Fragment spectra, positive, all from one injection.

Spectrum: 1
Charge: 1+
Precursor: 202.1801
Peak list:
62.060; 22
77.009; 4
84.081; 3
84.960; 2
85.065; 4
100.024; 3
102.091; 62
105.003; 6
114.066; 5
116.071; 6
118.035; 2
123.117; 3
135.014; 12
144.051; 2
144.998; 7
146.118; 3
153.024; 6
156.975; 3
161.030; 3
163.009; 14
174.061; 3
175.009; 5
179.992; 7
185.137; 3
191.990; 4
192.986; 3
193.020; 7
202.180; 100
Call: Tentatively 4-Hydroxy-1-(2-hydroxyethyl)-2,2,6,6-tetramethylpiperidine, CC1(C)CC(O)CC(C)(C)N1CCO (C11H23NO2, [M+H]+). Estimated probability 0.60. Observed at 0.3 min.
Structure candidates for C11H23NO2 [M+H]+, most likely first: 0.60 4-Hydroxy-1-(2-hydroxyethyl)-2,2,6,6-tetramethylpiperidine, CC1(C)CC(O)CC(C)(C)N1CCO; 0.40 none of these
Annotated peaks: 62.060 = C2H8NO+; 84.081 = C5H10N+; 85.065 = C5H9O+; 102.091 = C5H12NO+; 116.071 = C5H10NO2+; 123.117 = C9H15+; 146.118 = C7H16NO2+; 202.180 = C11H24NO2+ (precursor)

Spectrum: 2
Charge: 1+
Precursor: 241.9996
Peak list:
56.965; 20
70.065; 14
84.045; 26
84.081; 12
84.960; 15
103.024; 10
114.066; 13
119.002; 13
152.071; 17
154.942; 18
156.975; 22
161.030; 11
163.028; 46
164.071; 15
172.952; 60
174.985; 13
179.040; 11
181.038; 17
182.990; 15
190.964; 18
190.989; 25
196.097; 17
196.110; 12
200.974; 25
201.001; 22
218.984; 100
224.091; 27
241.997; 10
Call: Reads as inorganic or metal-containing ion. A better scan would help confirm this. Estimated probability 0.78. Observed at 0.3 min.

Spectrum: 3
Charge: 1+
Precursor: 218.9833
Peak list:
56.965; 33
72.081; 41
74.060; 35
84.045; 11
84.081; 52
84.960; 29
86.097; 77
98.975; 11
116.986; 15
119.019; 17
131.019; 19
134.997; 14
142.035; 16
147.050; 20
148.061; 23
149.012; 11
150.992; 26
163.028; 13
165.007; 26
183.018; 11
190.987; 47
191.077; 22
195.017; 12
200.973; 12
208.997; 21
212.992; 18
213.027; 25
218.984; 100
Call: Tentative composition C7H4N2NaO3S+. This spectrum alone may not be enough to confirm it. Much of the strong signal is not assigned to this ion. Observed at 0.3 min.

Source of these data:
Species: Homo sapiens
Acquired on: Q Exactive
Preparation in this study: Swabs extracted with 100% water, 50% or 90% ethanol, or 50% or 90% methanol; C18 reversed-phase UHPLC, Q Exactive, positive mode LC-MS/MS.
Sample metadata: extract: 90% methanol; method: C18 RP-UHPLC Q Exactive positive; material: feces; swab type: S1
Dataset: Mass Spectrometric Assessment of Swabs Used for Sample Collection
Keywords: Swab, metabolomics, GNPS, feces
